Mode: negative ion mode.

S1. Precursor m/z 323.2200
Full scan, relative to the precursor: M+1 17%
(256.236 136) (255.233 999)[C16H31O2- (loss of CHNaO2)]
Composition C17H32NaO4-; not identified further. This ion alone may not settle the call. (p = 0.90). Retention time: 9.4 min.

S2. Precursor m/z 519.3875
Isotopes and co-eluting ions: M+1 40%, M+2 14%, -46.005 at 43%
(475.382 166) (474.389 359)[C31H54OS-•] (473.382 999)[C31H53OS- (loss of CH2O2)]
Tentative composition C32H55O3S-. This scan alone may not settle the call. (p = 0.77). Retention time: 9.4 min.

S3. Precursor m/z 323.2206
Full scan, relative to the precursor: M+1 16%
(256.236 193) (255.234 999)[C16H31O2- (loss of CHNaO2)]
Composition C17H32NaO4-; not identified further. Likely class: Fatty Acyls. This ion alone may not settle the call. (p = 0.94). Retention time: 9.4 min.

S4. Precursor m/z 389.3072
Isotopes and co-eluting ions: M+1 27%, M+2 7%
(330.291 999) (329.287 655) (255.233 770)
Composition C25H41O3-; not identified further. This scan alone may not settle the call. Retention time: 9.4 min.

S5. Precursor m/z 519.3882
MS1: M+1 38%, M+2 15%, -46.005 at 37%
(474.379 343) (473.385 999)[C27H53O6- (loss of CH2O2)] (330.282 115)
Composition C28H55O8-; not identified further. This scan alone may not settle the call. (p = 0.91). Retention time: 9.4 min.

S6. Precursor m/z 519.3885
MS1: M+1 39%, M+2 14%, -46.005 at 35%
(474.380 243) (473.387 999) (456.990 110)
Composition C28H55O8-; not identified further. This scan alone may not settle the call. Retention time: 9.5 min.

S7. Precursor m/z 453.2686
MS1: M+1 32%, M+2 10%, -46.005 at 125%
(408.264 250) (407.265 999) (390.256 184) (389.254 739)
Tentative composition C25H41O5S-. This ion alone may not settle the call. Retention time: 9.5 min.

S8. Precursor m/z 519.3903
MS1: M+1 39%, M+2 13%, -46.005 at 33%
(474.384 274) (473.384 999)[C27H53O6- (loss of CH2O2)]
Tentative composition C28H55O8-. (p = 0.72). Retention time: 9.5 min.

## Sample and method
Instrument: Bruker timsTOF
Run type: blank
Data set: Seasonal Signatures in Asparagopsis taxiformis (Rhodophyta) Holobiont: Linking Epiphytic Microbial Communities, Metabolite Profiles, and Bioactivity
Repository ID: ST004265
